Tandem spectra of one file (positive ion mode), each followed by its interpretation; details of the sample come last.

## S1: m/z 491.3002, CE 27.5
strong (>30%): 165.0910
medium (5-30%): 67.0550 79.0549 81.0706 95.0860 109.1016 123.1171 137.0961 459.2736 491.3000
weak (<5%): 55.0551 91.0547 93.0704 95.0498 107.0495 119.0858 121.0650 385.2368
Best ion formula, uncertain: C28H43O7+. Confidence 0.56.
Assigned peaks: 491.3000 C28H43O7+ (precursor) | 459.2736 C27H39O6+ (loss of CH4O) | 165.0910 C10H13O2+ | 137.0961 C9H13O+ | 123.1171 C9H15+ | 119.0858 C9H11+ | 109.1016 C8H13+ | 107.0495 C7H7O+ | 95.0860 C7H11+ | 93.0704 C7H9+ | 81.0706 C6H9+ | 79.0549 C6H7+ | 67.0550 C5H7+

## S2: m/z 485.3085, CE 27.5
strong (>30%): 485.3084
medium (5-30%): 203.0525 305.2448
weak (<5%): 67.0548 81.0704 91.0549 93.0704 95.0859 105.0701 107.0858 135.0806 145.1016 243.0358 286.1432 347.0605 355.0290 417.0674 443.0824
Best ion formula, uncertain: C24H46NaO8+. Class: Fatty Acyls. Confidence 0.83.
Assigned peaks: 485.3084 C24H46NaO8+ (precursor) | 305.2448 C18H34NaO2+ | 203.0525 C6H12NaO6+ | 145.1016 C11H13+ | 135.0806 C9H11O+ | 107.0858 C8H11+ | 105.0701 C8H9+ | 95.0859 C7H11+ | 93.0704 C7H9+ | 91.0549 C7H7+ | 81.0704 C6H9+ | 67.0548 C5H7+

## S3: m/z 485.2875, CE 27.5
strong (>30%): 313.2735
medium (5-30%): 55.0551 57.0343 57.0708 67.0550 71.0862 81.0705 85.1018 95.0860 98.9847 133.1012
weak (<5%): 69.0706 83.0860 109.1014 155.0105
Tentatively the lipid LPG 16:0 (C22H45O9P, [M+H]+). Confidence 0.67.
Assigned peaks: 313.2735 C19H37O3+ | 133.1012 C10H13+ | 109.1014 C8H13+ | 98.9847 H4O4P+ | 95.0860 C7H11+ | 85.1018 C6H13+ | 83.0860 C6H11+ | 81.0705 C6H9+ | 71.0862 C5H11+ | 69.0706 C5H9+ | 67.0550 C5H7+ | 57.0708 C4H9+ | 57.0343 C3H5O+ | 55.0551 C4H7+

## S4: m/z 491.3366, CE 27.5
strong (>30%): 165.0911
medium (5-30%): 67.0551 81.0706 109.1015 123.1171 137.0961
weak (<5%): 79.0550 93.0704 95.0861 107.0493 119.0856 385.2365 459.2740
Likely formula C29H46O6 ([M+H]+, ion C29H47O6+). Class: Prenol lipids. Confidence 0.81.
Assigned peaks: 165.0911 C10H13O2+ | 137.0961 C9H13O+ | 123.1171 C9H15+ | 119.0856 C9H11+ | 109.1015 C8H13+ | 95.0861 C7H11+ | 93.0704 C7H9+ | 81.0706 C6H9+ | 67.0551 C5H7+
Ranked candidates for C29H46O6 [M+H]+: Cc1c(C)c2c(c(C)c1O)CCC(C)(CCCC(C)CCCC(C)CCCC(C(=O)O)C(=O)O)O2 (in silico), p=0.09 | Cc1c(C)c2c(c(C)c1O)CCC(C)(CCCC(C)CCCC(CCCC(C)C(=O)O)C(=O)O)O2 (in silico), p=0.04 | Cc1c(C)c2c(c(C)c1O)CCC(C)(CCCC(CCCC(C)CCCC(C)C(=O)O)C(=O)O)O2 (in silico), p=0.03 | not listed, p=0.84

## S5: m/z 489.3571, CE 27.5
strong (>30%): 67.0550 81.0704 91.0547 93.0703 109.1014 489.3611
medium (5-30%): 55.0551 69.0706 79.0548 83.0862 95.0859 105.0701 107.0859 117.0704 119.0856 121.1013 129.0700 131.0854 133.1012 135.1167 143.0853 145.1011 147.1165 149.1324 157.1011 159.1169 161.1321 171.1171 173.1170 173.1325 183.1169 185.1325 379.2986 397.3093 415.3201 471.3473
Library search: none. No formula scored well. Losses from the precursor: H2O to 471.3473. By mass alone: 173.1325 C13H17+, 173.1170 C9H17O3+, 171.1171 C13H15+, 161.1321 C12H17+, 159.1169 C12H15+, 157.1011 C12H13+, 149.1324 C11H17+, 147.1165 C11H15+, 145.1011 C11H13+, 143.0853 C11H11+, 135.1167 C10H15+, 133.1012 C10H13+, 131.0854 C10H11+, 129.0700 C10H9+, 121.1013 C9H13+, 119.0856 C9H11+, 117.0704 C9H9+, 109.1014 C8H13+, 107.0859 C8H11+, 105.0701 C8H9+, 95.0859 C7H11+, 93.0703 C7H9+, 91.0547 C7H7+, 81.0704 C6H9+. Often a marker: 91.0547 (benzyl or tropylium); isomers are possible.

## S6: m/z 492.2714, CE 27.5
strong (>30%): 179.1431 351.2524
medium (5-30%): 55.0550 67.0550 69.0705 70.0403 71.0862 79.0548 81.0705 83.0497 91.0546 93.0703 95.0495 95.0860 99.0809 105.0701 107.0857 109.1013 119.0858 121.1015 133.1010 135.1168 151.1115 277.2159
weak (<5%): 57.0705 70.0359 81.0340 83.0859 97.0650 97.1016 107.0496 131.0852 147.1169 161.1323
Best ion formula, uncertain: C23H43NO8P+. Class: Glycerophospholipids. Confidence 0.78.
Assigned peaks: 351.2524 C21H35O4+ | 277.2159 C18H29O2+ | 179.1431 C12H19O+ | 161.1323 C12H17+ | 151.1115 C10H15O+ | 147.1169 C11H15+ | 135.1168 C10H15+ | 133.1010 C10H13+ | 121.1015 C9H13+ | 119.0858 C9H11+ | 109.1013 C8H13+ | 107.0857 C8H11+ | 105.0701 C8H9+ | 99.0809 C6H11O+ | 95.0860 C7H11+ | 95.0495 C6H7O+ | 93.0703 C7H9+ | 91.0546 C7H7+ | 83.0859 C6H11+ | 83.0497 C5H7O+ | 81.0705 C6H9+ | 79.0548 C6H7+ | 71.0862 C5H11+ | 69.0705 C5H9+ | 67.0550 C5H7+ | 55.0550 C4H7+

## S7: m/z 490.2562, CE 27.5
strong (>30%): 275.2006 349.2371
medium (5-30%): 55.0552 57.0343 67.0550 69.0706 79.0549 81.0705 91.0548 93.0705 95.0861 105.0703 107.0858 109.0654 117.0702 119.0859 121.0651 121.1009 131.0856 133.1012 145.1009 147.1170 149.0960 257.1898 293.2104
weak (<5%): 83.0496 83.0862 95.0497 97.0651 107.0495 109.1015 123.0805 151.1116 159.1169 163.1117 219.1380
Best ion formula, uncertain: C23H41NO8P+. Class: Glycerophospholipids. Confidence 0.81.
Assigned peaks: 349.2371 C21H33O4+ | 293.2104 C18H29O3+ | 275.2006 C18H27O2+ | 257.1898 C18H25O+ | 163.1117 C11H15O+ | 159.1169 C12H15+ | 151.1116 C10H15O+ | 149.0960 C10H13O+ | 147.1170 C11H15+ | 145.1009 C11H13+ | 133.1012 C10H13+ | 131.0856 C10H11+ | 123.0805 C8H11O+ | 121.1009 C9H13+ | 121.0651 C8H9O+ | 119.0859 C9H11+ | 117.0702 C9H9+ | 109.1015 C8H13+ | 109.0654 C7H9O+ | 107.0858 C8H11+ | 105.0703 C8H9+ | 95.0861 C7H11+ | 95.0497 C6H7O+ | 93.0705 C7H9+ | 91.0548 C7H7+ | 81.0705 C6H9+ | 79.0549 C6H7+ | 69.0706 C5H9+ | 67.0550 C5H7+ | 57.0343 C3H5O+ | 55.0552 C4H7+

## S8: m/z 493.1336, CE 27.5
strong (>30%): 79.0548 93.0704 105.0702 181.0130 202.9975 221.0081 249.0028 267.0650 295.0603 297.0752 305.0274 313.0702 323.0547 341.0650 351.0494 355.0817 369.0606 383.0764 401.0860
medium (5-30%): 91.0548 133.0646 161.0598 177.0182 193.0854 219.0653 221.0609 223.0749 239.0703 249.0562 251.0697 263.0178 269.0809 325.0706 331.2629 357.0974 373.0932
Composition C23H25O12+; not identified further. Confidence 0.99.
Assigned peaks: 401.0860 C20H17O9+ (loss of C3H8O3) | 383.0764 C20H15O8+ | 357.0974 C19H17O7+ | 355.0817 C19H15O7+ | 341.0650 C18H13O7+ | 325.0706 C18H13O6+ | 313.0702 C17H13O6+ | 297.0752 C17H13O5+ | 295.0603 C17H11O5+ | 269.0809 C16H13O4+ | 267.0650 C16H11O4+ | 263.0178 C12H7O7+ | 251.0697 C16H11O3+ | 239.0703 C15H11O3+ | 223.0749 C15H11O2+ | 219.0653 C12H11O4+ | 193.0854 C11H13O3+ | 181.0130 C8H5O5+ | 177.0182 C9H5O4+ | 161.0598 C10H9O2+ | 133.0646 C9H9O+ | 105.0702 C8H9+ | 93.0704 C7H9+ | 91.0548 C7H7+ | 79.0548 C6H7+

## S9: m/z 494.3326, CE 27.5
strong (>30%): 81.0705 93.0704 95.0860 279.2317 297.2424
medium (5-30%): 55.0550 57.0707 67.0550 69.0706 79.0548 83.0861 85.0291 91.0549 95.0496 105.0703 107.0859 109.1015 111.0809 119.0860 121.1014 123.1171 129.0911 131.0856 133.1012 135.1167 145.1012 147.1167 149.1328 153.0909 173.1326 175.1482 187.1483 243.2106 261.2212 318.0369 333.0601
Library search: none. Candidate ion formulas, none certain: C24H48NO9+ 0.28. By mass alone: 173.1326 C13H17+, 149.1328 C11H17+, 147.1167 C11H15+, 145.1012 C11H13+, 135.1167 C10H15+, 133.1012 C10H13+, 131.0856 C10H11+, 129.0911 C7H13O2+, 123.1171 C9H15+, 121.1014 C9H13+, 119.0860 C9H11+, 111.0809 C7H11O+, 109.1015 C8H13+, 107.0859 C8H11+, 105.0703 C8H9+, 95.0860 C7H11+, 95.0496 C6H7O+, 93.0704 C7H9+.

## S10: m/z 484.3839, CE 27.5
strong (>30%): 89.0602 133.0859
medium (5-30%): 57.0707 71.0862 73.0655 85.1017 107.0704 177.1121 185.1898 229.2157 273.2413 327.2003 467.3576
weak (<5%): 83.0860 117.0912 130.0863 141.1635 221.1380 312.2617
Tentatively CCCCCCCCCCOCCOCCOCCOCCOCCOCCOCCO or a related isomer (C24H50O8, [M+NH4]+). Class: Organooxygen compounds. Confidence 0.68.
Assigned peaks: 467.3576 C24H51O8+ (loss of NH3) | 327.2003 C14H31O8+ | 229.2157 C14H29O2+ | 185.1898 C12H25O+ | 177.1121 C8H17O4+ | 141.1635 C10H21+ | 133.0859 C6H13O3+ | 117.0912 C6H13O2+ | 107.0704 C4H11O3+ | 89.0602 C4H9O2+ | 85.1017 C6H13+ | 73.0655 C4H9O+ | 71.0862 C5H11+ | 57.0707 C4H9+
Ranked candidates for C24H50O8 [M+NH4]+: CCCCCCCCCCOCCOCCOCCOCCOCCOCCOCCO, p=0.68 | not listed, p=0.32

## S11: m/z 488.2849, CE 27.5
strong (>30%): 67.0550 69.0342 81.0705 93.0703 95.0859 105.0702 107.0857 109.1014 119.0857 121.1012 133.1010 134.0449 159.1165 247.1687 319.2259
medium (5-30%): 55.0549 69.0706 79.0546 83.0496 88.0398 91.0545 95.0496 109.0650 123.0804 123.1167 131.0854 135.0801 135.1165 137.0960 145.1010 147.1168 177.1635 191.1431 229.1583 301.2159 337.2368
Best ion formula, uncertain: C24H42NO9+. Confidence 0.80.
Assigned peaks: 337.2368 C20H33O4+ | 319.2259 C20H31O3+ | 247.1687 C16H23O2+ | 229.1583 C16H21O+ | 191.1431 C13H19O+ | 177.1635 C13H21+ | 159.1165 C12H15+ | 147.1168 C11H15+ | 145.1010 C11H13+ | 137.0960 C9H13O+ | 135.1165 C10H15+ | 135.0801 C9H11O+ | 134.0449 C4H8NO4+ | 133.1010 C10H13+ | 131.0854 C10H11+ | 123.1167 C9H15+ | 123.0804 C8H11O+ | 121.1012 C9H13+ | 119.0857 C9H11+ | 109.1014 C8H13+ | 109.0650 C7H9O+ | 107.0857 C8H11+ | 105.0702 C8H9+ | 95.0859 C7H11+ | 95.0496 C6H7O+ | 93.0703 C7H9+ | 91.0545 C7H7+ | 88.0398 C3H6NO2+ | 83.0496 C5H7O+ | 81.0705 C6H9+ | 79.0546 C6H7+ | 69.0706 C5H9+ | 69.0342 C4H5O+ | 67.0550 C5H7+ | 55.0549 C4H7+

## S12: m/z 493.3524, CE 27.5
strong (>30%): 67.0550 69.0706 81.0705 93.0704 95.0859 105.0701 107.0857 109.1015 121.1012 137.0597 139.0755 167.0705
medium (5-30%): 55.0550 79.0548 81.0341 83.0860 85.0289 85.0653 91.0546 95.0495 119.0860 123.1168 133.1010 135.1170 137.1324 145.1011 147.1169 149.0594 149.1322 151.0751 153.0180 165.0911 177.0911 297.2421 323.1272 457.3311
Best ion formula, uncertain: C29H49O6+. Confidence 0.55.
Assigned peaks: 457.3311 C29H45O4+ (loss of 2 H2O) | 297.2421 C18H33O3+ | 177.0911 C11H13O2+ | 167.0705 C9H11O3+ | 165.0911 C10H13O2+ | 153.0180 C7H5O4+ | 151.0751 C9H11O2+ | 149.1322 C11H17+ | 149.0594 C9H9O2+ | 147.1169 C11H15+ | 145.1011 C11H13+ | 139.0755 C8H11O2+ | 137.1324 C10H17+ | 137.0597 C8H9O2+ | 135.1170 C10H15+ | 133.1010 C10H13+ | 123.1168 C9H15+ | 121.1012 C9H13+ | 119.0860 C9H11+ | 109.1015 C8H13+ | 107.0857 C8H11+ | 105.0701 C8H9+ | 95.0859 C7H11+ | 95.0495 C6H7O+ | 93.0704 C7H9+ | 91.0546 C7H7+ | 85.0653 C5H9O+ | 85.0289 C4H5O2+ | 83.0860 C6H11+ | 81.0705 C6H9+ | 81.0341 C5H5O+ | 79.0548 C6H7+ | 69.0706 C5H9+ | 67.0550 C5H7+ | 55.0550 C4H7+

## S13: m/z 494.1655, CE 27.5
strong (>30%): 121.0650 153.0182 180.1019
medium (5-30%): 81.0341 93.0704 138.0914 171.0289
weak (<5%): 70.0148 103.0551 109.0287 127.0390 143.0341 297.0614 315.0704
Best ion formula, uncertain: C23H28NO11+. Confidence 0.78.
Assigned peaks: 297.0614 C13H13O8+ | 180.1019 C10H14NO2+ | 171.0289 C7H7O5+ | 153.0182 C7H5O4+ | 127.0390 C6H7O3+ | 121.0650 C8H9O+ | 109.0287 C6H5O2+ | 103.0551 C8H7+ | 93.0704 C7H9+ | 81.0341 C5H5O+

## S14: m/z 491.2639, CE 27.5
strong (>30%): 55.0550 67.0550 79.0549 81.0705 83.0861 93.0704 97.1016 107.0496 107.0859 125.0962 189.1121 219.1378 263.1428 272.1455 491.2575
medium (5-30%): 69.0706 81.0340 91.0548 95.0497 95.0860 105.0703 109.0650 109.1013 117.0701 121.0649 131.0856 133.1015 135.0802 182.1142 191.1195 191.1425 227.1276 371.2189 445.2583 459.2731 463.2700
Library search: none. No formula scored well. Losses from the precursor: CO to 463.2700, CH2O2 to 445.2583. By mass alone: 135.0802 C9H11O+, 133.1015 C10H13+, 131.0856 C10H11+, 125.0962 C8H13O+, 121.0649 C8H9O+, 117.0701 C9H9+, 109.1013 C8H13+, 109.0650 C7H9O+, 107.0859 C8H11+, 107.0496 C7H7O+, 105.0703 C8H9+, 97.1016 C7H13+, 95.0860 C7H11+, 93.0704 C7H9+, 91.0548 C7H7+, 83.0861 C6H11+, 81.0340 C5H5O+. Often a marker: 91.0548 (benzyl or tropylium); isomers are possible.

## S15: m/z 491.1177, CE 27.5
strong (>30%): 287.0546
Tentatively Cyanidin 3-(6''-acetyl-galactoside), CC(=O)OCC1OC(Oc2cc3c(O)cc(O)cc3[o+]c2-c2ccc(O)c(O)c2)C(O)C(O)C1O or a related isomer (C23H23O12, [M]+). Class: Flavonoids. Confidence 0.52.
Assigned peaks: 287.0546 C15H11O6+
Ranked candidates for C23H23O12 [M]+: Cyanidin 3-(6''-acetyl-galactoside), CC(=O)OCC1OC(Oc2cc3c(O)cc(O)cc3[o+]c2-c2ccc(O)c(O)c2)C(O)C(O)C1O, p=0.35 | CC(=O)OC1C(O)C(CO)OC(Oc2cc3c(O)cc(O)cc3[o+]c2-c2ccc(O)c(O)c2)C1O, p=0.07 | not listed, p=0.58

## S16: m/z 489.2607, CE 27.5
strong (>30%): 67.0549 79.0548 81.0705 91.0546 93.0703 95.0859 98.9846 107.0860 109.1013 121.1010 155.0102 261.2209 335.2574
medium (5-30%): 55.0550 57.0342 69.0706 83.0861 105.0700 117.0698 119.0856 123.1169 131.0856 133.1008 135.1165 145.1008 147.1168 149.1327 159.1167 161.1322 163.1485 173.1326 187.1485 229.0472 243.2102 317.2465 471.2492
Best ion formula, uncertain: C24H42O8P+. Confidence 0.52.
Assigned peaks: 471.2492 C24H40O7P+ (loss of H2O) | 335.2574 C21H35O3+ | 317.2465 C21H33O2+ | 261.2209 C18H29O+ | 243.2102 C18H27+ | 229.0472 C6H14O7P+ | 187.1485 C14H19+ | 173.1326 C13H17+ | 163.1485 C12H19+ | 161.1322 C12H17+ | 159.1167 C12H15+ | 155.0102 C3H8O5P+ | 149.1327 C11H17+ | 147.1168 C11H15+ | 145.1008 C11H13+ | 135.1165 C10H15+ | 133.1008 C10H13+ | 131.0856 C10H11+ | 123.1169 C9H15+ | 121.1010 C9H13+ | 119.0856 C9H11+ | 117.0698 C9H9+ | 109.1013 C8H13+ | 107.0860 C8H11+ | 105.0700 C8H9+ | 98.9846 H4O4P+ | 95.0859 C7H11+ | 93.0703 C7H9+ | 91.0546 C7H7+ | 83.0861 C6H11+ | 81.0705 C6H9+ | 79.0548 C6H7+ | 69.0706 C5H9+ | 67.0549 C5H7+ | 57.0342 C3H5O+ | 55.0550 C4H7+
